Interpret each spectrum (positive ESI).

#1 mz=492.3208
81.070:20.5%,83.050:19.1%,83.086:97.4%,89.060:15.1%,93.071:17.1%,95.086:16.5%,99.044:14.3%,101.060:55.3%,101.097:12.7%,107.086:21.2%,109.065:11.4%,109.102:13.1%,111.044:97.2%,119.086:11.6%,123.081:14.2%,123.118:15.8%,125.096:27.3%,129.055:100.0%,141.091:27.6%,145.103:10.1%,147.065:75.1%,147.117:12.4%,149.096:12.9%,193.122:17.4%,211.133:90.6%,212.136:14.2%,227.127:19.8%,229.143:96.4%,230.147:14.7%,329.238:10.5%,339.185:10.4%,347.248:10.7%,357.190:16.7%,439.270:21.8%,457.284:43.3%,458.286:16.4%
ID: Mass differences fit H2O + NH3 to 457.284. By mass alone: 149.096 C10H13O+, 147.117 C11H15+, 129.055 C6H9O3+, 119.086 C9H11+, 111.044 C6H7O2+, 109.102 C8H13+, 109.065 C7H9O+, 107.086 C8H11+, 101.097 C6H13O+, 101.060 C5H9O2+, 99.044 C5H7O2+, 95.086 C7H11+, 93.071 C7H9+, 89.060 C4H9O2+, 83.086 C6H11+, 83.050 C5H7O+, 81.070 C6H9+. tR 4.7 min.

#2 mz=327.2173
79.055:24.8% C6H7+,81.071:48.1% C6H9+,83.086:50.1% C6H11+,89.060:17.1%,91.055:14.4% C7H7+,93.070:57.9% C7H9+,95.050:16.1%,95.086:52.8% C7H11+,97.065:18.1% C6H9O+,97.102:80.5% C7H13+,98.985:81.5%,99.045:24.9% C5H7O2+,99.081:17.2% C6H11O+,105.070:13.3% C8H9+,107.086:45.7% C8H11+,109.065:14.1% C7H9O+,109.102:32.7% C8H13+,111.081:30.7% C7H11O+,119.086:16.0% C9H11+,121.101:34.0% C9H13+,123.081:18.2%,123.117:14.7% C9H15+,125.096:100.0%,133.101:18.9%,135.081:20.4%,135.117:18.4% C10H15+,137.098:14.1%,139.077:13.1%,139.112:32.8% C9H15O+,147.117:13.0% C11H15+,153.091:31.4% C9H13O2+,174.992:15.8%,175.099:15.4%,189.112:86.2% C9H17O4+,291.200:23.5%,293.210:18.9%
ID: Tentative composition C18H31O5+. (p = 0.82). tR 4.7 min.

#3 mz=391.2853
81.071:3.6%,83.086:2.6%,85.102:1.8%,93.070:2.4%,95.086:4.1% C7H11+,97.101:3.0%,99.082:1.4%,105.071:1.5%,107.086:2.8%,109.066:1.5%,109.102:2.2%,110.060:1.8%,113.097:2.1%,121.101:2.0%,123.044:1.5%,123.081:2.1%,123.118:1.3%,125.096:4.1%,126.053:10.5%,133.103:1.5%,135.081:1.6%,137.132:2.1%,149.023:100.0% C8H5O3+,150.027:9.9%,167.034:9.4% C8H7O4+,168.138:9.9%,187.133:7.6% C10H19O3+,189.115:2.6%,223.146:2.5%,227.131:2.5%,245.142:3.4%,268.264:6.5%,290.245:10.6%,335.303:13.8%,357.227:3.3%,364.296:2.4%
ID: Likely formula C24H38O4 ([M+H]+, ion C24H39O4+). Class: Benzene and substituted derivatives. (p = 0.86). tR 4.8 min.

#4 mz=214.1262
79.055:1.3%,81.071:4.8% C6H9+,83.086:6.2% C6H11+,85.066:1.3%,85.102:1.0%,88.077:1.2%,91.055:1.3%,93.071:3.6%,95.050:1.1%,95.086:9.5% C7H11+,97.066:1.5%,97.102:5.4% C7H13+,102.001:100.0% C3H4NOS+,103.005:2.7%,103.998:1.4%,107.087:3.4%,109.102:6.2% C8H13+,111.081:1.2%,121.103:2.8%,123.082:1.2%,123.118:1.4%,125.097:3.3%,127.077:1.1%,131.087:1.6%,133.103:2.9%,139.075:4.9%,149.134:1.6%,151.150:1.3%,157.103:1.1%,159.022:1.6%,159.118:1.1%,169.160:1.3%,195.138:5.0%,197.136:1.1%,214.126:58.4% C11H20NOS+ (precursor)
ID: Likely Octhilinone, CCCCCCCCn1sccc1=O (C11H19NOS, [M+H]+). (p = 0.89). tR 4.7 min.
Candidates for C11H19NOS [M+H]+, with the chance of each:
  Octhilinone, CCCCCCCCn1sccc1=O, p=89%
  not listed, p=11%

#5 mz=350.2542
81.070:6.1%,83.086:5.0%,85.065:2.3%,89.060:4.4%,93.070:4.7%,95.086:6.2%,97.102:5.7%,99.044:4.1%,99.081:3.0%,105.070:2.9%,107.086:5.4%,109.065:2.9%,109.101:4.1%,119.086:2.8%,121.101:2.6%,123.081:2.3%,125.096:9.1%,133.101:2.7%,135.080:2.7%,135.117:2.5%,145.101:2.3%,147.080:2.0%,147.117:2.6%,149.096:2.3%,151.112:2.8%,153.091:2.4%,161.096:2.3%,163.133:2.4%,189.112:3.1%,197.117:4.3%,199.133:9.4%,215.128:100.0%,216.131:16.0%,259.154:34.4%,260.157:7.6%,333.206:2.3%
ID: Composition C17H36NO6+; not identified further. Some main peaks are unassigned, so the spectrum may be mixed. tR 4.8 min.

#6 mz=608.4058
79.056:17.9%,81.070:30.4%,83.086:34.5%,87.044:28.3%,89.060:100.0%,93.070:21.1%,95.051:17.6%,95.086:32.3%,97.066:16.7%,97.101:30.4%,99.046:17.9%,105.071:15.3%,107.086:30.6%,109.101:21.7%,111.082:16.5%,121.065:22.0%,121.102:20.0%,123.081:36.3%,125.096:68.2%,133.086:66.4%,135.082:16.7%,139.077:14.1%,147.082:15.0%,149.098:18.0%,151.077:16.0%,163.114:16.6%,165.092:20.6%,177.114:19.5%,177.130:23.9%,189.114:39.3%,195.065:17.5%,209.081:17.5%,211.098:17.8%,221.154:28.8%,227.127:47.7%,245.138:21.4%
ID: By mass alone: 165.092 C10H13O2+, 121.102 C9H13+, 121.065 C8H9O+, 109.101 C8H13+, 107.086 C8H11+, 97.101 C7H13+, 95.086 C7H11+, 93.070 C7H9+, 89.060 C4H9O2+, 87.044 C4H7O2+, 83.086 C6H11+, 81.070 C6H9+. tR 4.7 min.

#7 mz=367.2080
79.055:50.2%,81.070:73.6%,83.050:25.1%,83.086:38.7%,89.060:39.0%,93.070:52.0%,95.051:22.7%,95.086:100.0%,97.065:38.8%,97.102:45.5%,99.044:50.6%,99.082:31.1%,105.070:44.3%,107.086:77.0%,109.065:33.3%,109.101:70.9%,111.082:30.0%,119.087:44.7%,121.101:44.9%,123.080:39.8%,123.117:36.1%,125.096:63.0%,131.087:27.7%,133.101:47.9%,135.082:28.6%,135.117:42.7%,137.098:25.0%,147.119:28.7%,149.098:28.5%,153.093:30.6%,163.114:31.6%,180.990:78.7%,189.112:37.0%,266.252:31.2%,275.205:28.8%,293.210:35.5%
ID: By mass alone: 135.117 C10H15+, 123.117 C9H15+, 121.101 C9H13+, 109.101 C8H13+, 109.065 C7H9O+, 107.086 C8H11+, 105.070 C8H9+, 99.044 C5H7O2+, 97.102 C7H13+, 97.065 C6H9O+, 95.086 C7H11+, 93.070 C7H9+, 89.060 C4H9O2+, 83.086 C6H11+, 81.070 C6H9+. tR 4.9 min.

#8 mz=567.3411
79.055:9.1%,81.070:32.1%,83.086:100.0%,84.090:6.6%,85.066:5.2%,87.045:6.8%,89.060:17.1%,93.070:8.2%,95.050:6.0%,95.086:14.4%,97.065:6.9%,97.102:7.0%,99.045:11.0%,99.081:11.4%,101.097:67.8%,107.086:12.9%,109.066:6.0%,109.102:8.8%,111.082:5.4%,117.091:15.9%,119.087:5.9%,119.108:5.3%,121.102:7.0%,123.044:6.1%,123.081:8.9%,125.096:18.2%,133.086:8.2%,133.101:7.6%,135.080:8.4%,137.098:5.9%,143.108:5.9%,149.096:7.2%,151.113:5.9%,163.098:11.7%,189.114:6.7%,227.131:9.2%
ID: Formula candidates: C26H52N2O9P+ 0.08. By mass alone: 149.096 C10H13O+, 121.102 C9H13+, 117.091 C6H13O2+, 109.102 C8H13+, 107.086 C8H11+, 101.097 C6H13O+, 99.081 C6H11O+, 99.045 C5H7O2+, 97.102 C7H13+, 97.065 C6H9O+, 95.086 C7H11+, 93.070 C7H9+, 89.060 C4H9O2+, 87.045 C4H7O2+, 83.086 C6H11+, 81.070 C6H9+, 79.055 C6H7+. tR 4.8 min.

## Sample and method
Source given for the study: environmental samples
MS platform: Q Exactive
Study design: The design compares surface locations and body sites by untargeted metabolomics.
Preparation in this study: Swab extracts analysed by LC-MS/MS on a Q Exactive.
Material: car surface swab
Area: Driver
Study: MS Human habitat Group 3
